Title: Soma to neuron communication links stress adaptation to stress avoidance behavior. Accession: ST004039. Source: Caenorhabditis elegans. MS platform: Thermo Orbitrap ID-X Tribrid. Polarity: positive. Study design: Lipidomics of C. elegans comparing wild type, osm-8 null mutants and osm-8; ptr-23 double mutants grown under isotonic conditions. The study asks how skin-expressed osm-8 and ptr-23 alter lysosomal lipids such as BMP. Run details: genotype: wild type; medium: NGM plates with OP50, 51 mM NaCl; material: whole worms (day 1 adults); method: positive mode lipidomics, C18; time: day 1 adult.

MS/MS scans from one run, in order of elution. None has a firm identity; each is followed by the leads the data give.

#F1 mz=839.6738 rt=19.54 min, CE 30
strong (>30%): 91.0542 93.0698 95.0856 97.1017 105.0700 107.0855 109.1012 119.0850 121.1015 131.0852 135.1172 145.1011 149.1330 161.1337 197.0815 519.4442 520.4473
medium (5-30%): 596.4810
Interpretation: Low-mass fragments fit 145.1011 C11H13+, 131.0852 C10H11+, 119.0850 C9H11+, 109.1012 C8H13+, 107.0855 C8H11+, 105.0700 C8H9+, 95.0856 C7H11+, 93.0698 C7H9+, 91.0542 C7H7+. Often a marker: 91.0542 (benzyl or tropylium); isomers are possible. Formula: undetermined. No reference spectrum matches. The spectrum may be mixed.

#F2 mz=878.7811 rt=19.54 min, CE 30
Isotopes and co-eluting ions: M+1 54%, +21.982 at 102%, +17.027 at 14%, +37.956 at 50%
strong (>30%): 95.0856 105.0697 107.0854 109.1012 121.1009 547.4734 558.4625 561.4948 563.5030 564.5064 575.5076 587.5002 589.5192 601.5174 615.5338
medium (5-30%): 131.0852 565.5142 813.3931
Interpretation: Ion formula probably C54H104NO7+.
Fragment ions: 589.5192 C38H69O4+; 563.5030 C36H67O4+; 131.0852 C10H11+; 121.1009 C9H13+; 109.1012 C8H13+; 107.0854 C8H11+; 105.0697 C8H9+; 95.0856 C7H11+

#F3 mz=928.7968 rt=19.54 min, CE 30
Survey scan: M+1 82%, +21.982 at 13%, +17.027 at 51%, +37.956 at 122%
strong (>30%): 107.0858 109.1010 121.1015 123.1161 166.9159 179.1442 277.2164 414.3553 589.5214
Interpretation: Ion formula probably C58H106NO7+. This scan alone may not settle the call.
Fragment ions: 277.2164 C18H29O2+; 123.1161 C9H15+; 121.1015 C9H13+; 109.1010 C8H13+; 107.0858 C8H11+
Chance of each structure for C58H102O7 [M+NH4]+: CCCCCCCCCCC=CCCCCCCCCCCCC(=O)OCC1OC(OC2CCC3(C)C(=CCC4C3CCC3(C)C(C(C)CCC(C)C(C)C)CCC43)C2)C(O)C(O)C1O (0.07); CCCCCCCCCCCCCCCCCCCCCCCC(=O)OCC1OC(OC2CCC3(C)C(=CCC4C3CCC3(C)C(C(C)C=CC(C)C(C)C)CCC43)C2)C(O)C(O)C1O (0.04); CCCCCCCCCCCCCCCCCCCCCCC(=O)OCC1OC(OC2CCC3(C)C(=CCC4C3CCC3(C)C(C(C)C=CC(CC)C(C)C)CCC43)C2)C(O)C(O)C1O (0.03); something else (0.86)

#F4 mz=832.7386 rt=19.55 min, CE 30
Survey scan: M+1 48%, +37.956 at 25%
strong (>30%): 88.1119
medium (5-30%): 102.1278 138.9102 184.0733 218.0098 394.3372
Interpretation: Ion formula probably C52H98NO6+. Class: Glycerolipids.
Fragment ions: 184.0733 C9H12O4+•

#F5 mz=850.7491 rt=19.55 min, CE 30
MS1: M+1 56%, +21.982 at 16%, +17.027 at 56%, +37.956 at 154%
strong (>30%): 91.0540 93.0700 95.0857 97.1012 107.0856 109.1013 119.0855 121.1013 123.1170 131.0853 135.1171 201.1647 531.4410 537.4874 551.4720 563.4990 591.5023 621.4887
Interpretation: Ion formula probably C52H100NO7+. This ion alone may not settle the call.
Fragment ions: 537.4874 C34H65O4+; 135.1171 C10H15+; 131.0853 C10H11+; 123.1170 C9H15+; 121.1013 C9H13+; 119.0855 C9H11+; 109.1013 C8H13+; 107.0856 C8H11+; 97.1012 C7H13+; 95.0857 C7H11+; 93.0700 C7H9+; 91.0540 C7H7+

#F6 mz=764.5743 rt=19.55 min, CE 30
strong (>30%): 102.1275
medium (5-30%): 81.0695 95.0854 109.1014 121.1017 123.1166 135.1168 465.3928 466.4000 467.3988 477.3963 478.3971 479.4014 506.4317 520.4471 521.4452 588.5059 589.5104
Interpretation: Low-mass fragments fit 135.1168 C10H15+, 123.1166 C9H15+, 109.1014 C8H13+, 102.1275 C6H16N+, 95.0854 C7H11+, 81.0695 C6H9+. Formula: undetermined. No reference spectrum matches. The spectrum may be mixed.

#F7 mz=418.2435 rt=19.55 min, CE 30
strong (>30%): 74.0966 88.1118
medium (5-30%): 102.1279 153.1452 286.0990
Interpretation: Low-mass fragments fit 102.1279 C6H16N+, 88.1118 C5H14N+, 74.0966 C4H12N+. Candidate ion formulas, none certain: C20H36NO8+ (70% of fragment height). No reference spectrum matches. The spectrum may be mixed.

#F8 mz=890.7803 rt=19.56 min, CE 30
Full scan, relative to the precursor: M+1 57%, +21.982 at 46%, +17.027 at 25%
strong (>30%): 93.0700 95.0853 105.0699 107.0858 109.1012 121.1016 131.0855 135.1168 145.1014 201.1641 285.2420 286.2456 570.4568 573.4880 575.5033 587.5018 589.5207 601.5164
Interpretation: Ion formula probably C55H104NO7+.
Fragment ions: 601.5164 C39H69O4+; 587.5018 C38H67O4+; 575.5033 C37H67O4+; 573.4880 C37H65O4+; 285.2420 C17H33O3+; 201.1641 C15H21+; 145.1014 C11H13+; 135.1168 C10H15+; 131.0855 C10H11+; 121.1016 C9H13+; 109.1012 C8H13+; 107.0858 C8H11+; 105.0699 C8H9+; 95.0853 C7H11+; 93.0700 C7H9+

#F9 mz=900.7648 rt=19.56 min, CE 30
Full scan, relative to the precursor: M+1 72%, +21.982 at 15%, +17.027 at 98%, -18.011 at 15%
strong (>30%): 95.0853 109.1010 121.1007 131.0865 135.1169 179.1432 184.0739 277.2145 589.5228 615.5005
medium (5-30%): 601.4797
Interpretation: Low-mass fragments fit 135.1169 C10H15+, 121.1007 C9H13+, 109.1010 C8H13+, 95.0853 C7H11+. Formula: undetermined. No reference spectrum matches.

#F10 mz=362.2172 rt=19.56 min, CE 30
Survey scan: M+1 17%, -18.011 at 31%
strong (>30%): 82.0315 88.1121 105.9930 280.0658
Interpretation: Ion formula probably C17H32NO7+. This scan alone may not settle the call.

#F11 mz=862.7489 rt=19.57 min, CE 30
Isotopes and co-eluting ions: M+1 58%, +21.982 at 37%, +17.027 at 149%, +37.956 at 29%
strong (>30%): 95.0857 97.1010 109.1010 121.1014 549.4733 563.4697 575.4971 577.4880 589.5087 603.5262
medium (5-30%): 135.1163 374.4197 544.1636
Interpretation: Ion formula probably C53H100NO7+. This scan alone may not settle the call.

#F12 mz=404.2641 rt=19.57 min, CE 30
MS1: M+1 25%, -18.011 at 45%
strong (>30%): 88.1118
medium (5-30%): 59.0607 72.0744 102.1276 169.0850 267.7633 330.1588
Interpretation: Ion formula probably C20H38NO7+. This scan alone may not settle the call.
Fragment ions: 169.0850 C9H13O3+; 102.1276 C6H16N+; 88.1118 C5H14N+

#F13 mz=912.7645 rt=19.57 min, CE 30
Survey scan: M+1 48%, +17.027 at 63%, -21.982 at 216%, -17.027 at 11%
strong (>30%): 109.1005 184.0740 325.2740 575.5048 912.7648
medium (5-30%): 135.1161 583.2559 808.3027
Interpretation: Low-mass fragments fit 135.1161 C10H15+, 109.1005 C8H13+. Formula: undetermined. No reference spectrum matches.

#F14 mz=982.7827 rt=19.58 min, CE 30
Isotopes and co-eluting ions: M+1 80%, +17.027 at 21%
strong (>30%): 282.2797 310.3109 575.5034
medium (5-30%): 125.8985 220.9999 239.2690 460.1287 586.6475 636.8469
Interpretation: Ion formula probably C57H109NO9P+.

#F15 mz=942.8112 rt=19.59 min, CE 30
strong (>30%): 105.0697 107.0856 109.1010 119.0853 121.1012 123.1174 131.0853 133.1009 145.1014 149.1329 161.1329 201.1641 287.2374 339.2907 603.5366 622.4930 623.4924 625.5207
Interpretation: The ion is C59H108NO7+. Class: Glycerolipids. The spectrum may be mixed.
Fragment ions: 339.2907 C24H37N+•; 201.1641 C15H21+; 161.1329 C12H17+; 149.1329 C11H17+; 145.1014 C11H13+; 133.1009 C10H13+; 131.0853 C10H11+; 123.1174 C9H15+; 121.1012 C9H13+; 119.0853 C9H11+; 109.1010 C8H13+; 107.0856 C8H11+; 105.0697 C8H9+
